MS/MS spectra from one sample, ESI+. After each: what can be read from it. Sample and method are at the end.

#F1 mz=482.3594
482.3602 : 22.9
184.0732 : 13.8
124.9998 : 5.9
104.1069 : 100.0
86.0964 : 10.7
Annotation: Probably LPC O-16:0, C24H52NO6P, as [M+H]+. (p = 0.84). It comes off at 309 s.
Peaks:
- 482.3602 precursor
- 184.0732 C5H15NO4P+
- 124.9998 C2H6O4P+
- 104.1069 C5H14NO+
- 86.0964 C5H12N+

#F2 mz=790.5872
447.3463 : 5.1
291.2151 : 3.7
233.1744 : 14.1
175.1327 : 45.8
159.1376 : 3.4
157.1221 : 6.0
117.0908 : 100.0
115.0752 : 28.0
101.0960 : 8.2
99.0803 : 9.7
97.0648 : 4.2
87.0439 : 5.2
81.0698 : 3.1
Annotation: [M+NH4]+ of C39H80O14, probably CC(O)COC(C)COC(C)COC(C)COC(C)COC(C)COC(C)COC(C)COC(C)COC(C)COC(C)COC(C)COC(C)CO. Likely class: Organooxygen compounds. (p = 0.76). It comes off at 304 s.
Peaks:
- 233.1744 C12H25O4+
- 175.1327 C9H19O3+
- 157.1221 C9H17O2+
- 117.0908 C6H13O2+
- 115.0752 C6H11O2+
- 101.0960 C6H13O+
- 99.0803 C6H11O+
- 97.0648 C6H9O+
- 87.0439 C4H7O2+
Ranked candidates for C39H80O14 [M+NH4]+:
- 76% CC(O)COC(C)COC(C)COC(C)COC(C)COC(C)COC(C)COC(C)COC(C)COC(C)COC(C)COC(C)COC(C)CO
- 24% none of these

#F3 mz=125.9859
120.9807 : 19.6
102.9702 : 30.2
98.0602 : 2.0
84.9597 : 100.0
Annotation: Probably not a sample metabolite as such: calcium adduct ion, CaC3H4NO2+. (p = 0.65). It comes off at 312 s.

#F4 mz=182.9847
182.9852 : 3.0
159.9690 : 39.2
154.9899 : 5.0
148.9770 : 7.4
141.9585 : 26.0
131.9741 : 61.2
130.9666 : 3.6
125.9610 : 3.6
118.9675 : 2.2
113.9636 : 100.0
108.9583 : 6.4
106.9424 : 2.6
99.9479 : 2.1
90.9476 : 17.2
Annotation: Reads as inorganic or metal-containing ion. (p = 0.80). It comes off at 311 s.

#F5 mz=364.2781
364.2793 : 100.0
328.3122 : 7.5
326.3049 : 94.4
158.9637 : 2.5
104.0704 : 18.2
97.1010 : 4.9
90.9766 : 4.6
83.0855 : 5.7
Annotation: Small ions: 104.0704 C4H10NO2+, 97.1010 C7H13+, 83.0855 C6H11+. It comes off at 306 s.

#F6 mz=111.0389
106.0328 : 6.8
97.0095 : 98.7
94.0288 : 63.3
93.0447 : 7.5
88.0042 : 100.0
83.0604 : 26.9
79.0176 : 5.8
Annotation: No confident match or formula. It comes off at 305 s.

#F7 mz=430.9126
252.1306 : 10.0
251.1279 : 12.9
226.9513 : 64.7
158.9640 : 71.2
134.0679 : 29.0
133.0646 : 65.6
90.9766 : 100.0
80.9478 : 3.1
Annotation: Probably not a sample metabolite as such: salt cluster ion, C6H6O12Na7+. (p = 0.84). It comes off at 307 s.

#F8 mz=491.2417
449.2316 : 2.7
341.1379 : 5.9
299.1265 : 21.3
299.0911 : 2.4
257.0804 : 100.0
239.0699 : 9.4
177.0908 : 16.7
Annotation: Likely formula C30H34O6 ([M+H]+, ion C30H35O6+). (p = 0.76). It comes off at 308 s.
Peaks:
- 341.1379 C20H21O5+ (loss of C10H14O)
- 299.1265 C18H19O4+ (loss of C12H16O2)
- 257.0804 C15H13O4+
- 239.0699 C15H11O3+
- 177.0908 C11H13O2+

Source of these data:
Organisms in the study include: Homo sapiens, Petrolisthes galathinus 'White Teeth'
Acquired on: Q Exactive
Preparation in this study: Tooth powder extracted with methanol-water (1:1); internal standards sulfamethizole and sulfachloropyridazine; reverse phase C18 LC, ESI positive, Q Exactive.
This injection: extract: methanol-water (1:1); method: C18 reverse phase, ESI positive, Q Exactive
Project: phase2 1000 teeth
